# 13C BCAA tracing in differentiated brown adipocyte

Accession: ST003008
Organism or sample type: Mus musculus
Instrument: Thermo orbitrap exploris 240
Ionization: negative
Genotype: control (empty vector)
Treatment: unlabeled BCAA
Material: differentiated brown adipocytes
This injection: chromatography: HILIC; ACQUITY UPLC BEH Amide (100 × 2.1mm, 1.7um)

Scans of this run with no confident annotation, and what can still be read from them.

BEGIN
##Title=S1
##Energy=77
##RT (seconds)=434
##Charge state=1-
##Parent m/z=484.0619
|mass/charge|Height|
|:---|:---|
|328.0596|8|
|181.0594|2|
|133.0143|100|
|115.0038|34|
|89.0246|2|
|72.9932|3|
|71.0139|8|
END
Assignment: Small ions: 115.0038 C4H3O4-, 71.0139 C3H3O2-.

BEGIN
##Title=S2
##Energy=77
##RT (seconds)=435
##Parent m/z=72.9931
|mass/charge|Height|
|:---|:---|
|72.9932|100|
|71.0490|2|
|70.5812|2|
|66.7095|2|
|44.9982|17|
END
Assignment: The ion is C2HO3-. A better scan would help confirm this.
Fragment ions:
- 44.9982 = CHO2- (CO lost)
- 72.9932 = C2HO3- precursor
Chance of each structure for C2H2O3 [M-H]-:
- glyoxylate, O=CC(=O)O, p=0.37
- none of these, p=0.63

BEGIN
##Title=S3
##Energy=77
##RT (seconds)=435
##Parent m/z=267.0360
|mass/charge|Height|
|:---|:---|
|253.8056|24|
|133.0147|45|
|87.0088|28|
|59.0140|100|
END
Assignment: Best ion formula, uncertain: C8H11O10-.
Fragment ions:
- 59.0140 = C2H3O2-
- 87.0088 = C3H3O3- (C5H8O7 lost)
- 133.0147 = C4H5O5- (C4H6O5 lost)

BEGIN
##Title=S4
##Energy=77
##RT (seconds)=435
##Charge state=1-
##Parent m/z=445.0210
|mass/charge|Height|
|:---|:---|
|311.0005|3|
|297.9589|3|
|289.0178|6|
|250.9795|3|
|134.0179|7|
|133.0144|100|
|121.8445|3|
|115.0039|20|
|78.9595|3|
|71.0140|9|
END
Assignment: Small ions: 115.0039 C4H3O4-, 71.0140 C3H3O2-.

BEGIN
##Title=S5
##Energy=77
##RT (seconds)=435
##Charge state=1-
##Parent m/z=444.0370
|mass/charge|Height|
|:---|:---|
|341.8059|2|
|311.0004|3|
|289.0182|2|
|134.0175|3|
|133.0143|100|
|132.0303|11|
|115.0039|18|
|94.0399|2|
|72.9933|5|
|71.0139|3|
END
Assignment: Small ions: 115.0039 C4H3O4-, 72.9933 C2HO3-.

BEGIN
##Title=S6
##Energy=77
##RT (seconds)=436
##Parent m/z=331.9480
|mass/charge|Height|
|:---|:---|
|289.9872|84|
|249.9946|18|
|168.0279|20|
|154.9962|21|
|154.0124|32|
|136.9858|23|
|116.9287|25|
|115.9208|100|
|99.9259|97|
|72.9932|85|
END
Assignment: Small ions: 72.9932 C2HO3-.

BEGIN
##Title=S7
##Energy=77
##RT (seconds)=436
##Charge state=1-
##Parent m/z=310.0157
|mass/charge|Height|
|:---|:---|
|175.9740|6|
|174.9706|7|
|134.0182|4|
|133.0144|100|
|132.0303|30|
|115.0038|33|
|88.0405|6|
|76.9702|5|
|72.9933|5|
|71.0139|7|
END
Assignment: Small ions: 115.0038 C4H3O4-, 88.0405 C3H6NO2-, 72.9933 C2HO3-, 71.0139 C3H3O2-. Ranked ion formulas (unconfirmed): C9H13NO7PS- (score 0.10, explains 79%).

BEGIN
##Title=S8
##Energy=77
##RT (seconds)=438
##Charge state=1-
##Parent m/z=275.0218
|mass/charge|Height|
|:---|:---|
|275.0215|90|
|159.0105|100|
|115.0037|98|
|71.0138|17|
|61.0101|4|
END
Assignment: Small ions: 115.0037 C4H3O4-, 71.0138 C3H3O2-.

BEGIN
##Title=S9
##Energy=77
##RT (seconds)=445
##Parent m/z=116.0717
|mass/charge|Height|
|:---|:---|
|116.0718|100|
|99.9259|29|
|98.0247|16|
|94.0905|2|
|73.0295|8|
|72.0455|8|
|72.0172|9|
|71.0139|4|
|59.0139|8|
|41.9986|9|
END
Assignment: Likely formula C5H11NO2 ([M-H]-, ion C5H10NO2-).

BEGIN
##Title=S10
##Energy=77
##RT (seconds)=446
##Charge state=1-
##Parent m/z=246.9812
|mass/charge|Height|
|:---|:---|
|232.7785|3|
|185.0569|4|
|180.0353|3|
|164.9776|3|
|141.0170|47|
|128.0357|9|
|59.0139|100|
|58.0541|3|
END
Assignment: Not annotated.

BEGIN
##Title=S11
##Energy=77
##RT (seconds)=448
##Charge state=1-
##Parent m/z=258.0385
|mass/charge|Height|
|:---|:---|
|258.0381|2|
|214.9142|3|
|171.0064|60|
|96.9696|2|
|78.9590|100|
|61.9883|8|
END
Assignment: Tentatively glycero-3-phosphoserine, NC(COP(=O)(O)OCC(O)CO)C(=O)O (C6H14NO8P, [M-H]-). Class: Glycerophospholipids.
Fragment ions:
- 78.9590 = O3P- (C6H13NO5 lost)
- 171.0064 = C3H8O6P- (C3H5NO2 lost)
- 258.0381 = C6H13NO8P- precursor
Chance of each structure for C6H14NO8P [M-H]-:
- glycero-3-phosphoserine, NC(COP(=O)(O)OCC(O)CO)C(=O)O, p=0.64
- NC(COP(=O)(O)OC(CO)CO)C(=O)O, p=0.05
- none of these, p=0.31

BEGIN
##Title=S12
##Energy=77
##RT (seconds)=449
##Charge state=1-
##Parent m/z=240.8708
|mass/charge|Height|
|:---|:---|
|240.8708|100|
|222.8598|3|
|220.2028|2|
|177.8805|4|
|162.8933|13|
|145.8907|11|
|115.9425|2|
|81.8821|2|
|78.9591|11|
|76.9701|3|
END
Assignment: Reads as inorganic or metal-containing ion.

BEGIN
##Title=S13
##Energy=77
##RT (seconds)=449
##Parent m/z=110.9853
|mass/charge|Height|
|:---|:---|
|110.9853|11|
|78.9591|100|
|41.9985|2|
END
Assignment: [M-H]- of CH5O4P, probably Methyl dihydrogen phosphate, COP(=O)(O)O. Class: Organic phosphoric acids and derivatives.
Fragment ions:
- 78.9591 = O3P- metaphosphate
- 110.9853 = CH4O4P- precursor
Chance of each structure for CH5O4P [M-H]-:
- Methyl dihydrogen phosphate, COP(=O)(O)O, p=0.80
- none of these, p=0.20

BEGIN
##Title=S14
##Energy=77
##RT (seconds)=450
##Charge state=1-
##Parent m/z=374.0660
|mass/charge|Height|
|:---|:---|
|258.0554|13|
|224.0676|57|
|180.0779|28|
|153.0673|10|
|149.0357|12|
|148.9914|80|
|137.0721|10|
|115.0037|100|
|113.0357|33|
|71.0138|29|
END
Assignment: Ranked ion formulas (unconfirmed): C13H16N3O8S- (score 0.59, explains 93%); C15H13N5O5P- (score 0.20, explains 95%). The first would be C13H17N3O8S as [M-H]-. Under C13H16N3O8S-: peaks explained: 258.0554 C9H12N3O4S-, 224.0676 C9H10N3O4-, 180.0779 C8H10N3O2-, 153.0673 C7H9N2O2-, 149.0357 C7H5N2O2-, 148.9914 C4H5O4S-, 137.0721 C7H9N2O-, 115.0037 C4H3O4-, 113.0357 C4H5N2O2-, 71.0138 C3H3O2-.

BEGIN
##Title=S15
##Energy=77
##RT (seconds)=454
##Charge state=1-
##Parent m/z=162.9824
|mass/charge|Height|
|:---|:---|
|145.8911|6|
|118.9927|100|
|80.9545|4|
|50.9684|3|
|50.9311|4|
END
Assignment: [M-H]- of C3HF5O2, probably PFPrA, O=C(O)C(F)(F)C(F)(F)F.
Fragment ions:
- 118.9927 = C2F5- (CO2 lost)
Chance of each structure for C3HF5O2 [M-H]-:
- PFPrA, O=C(O)C(F)(F)C(F)(F)F, p=0.80
- none of these, p=0.20
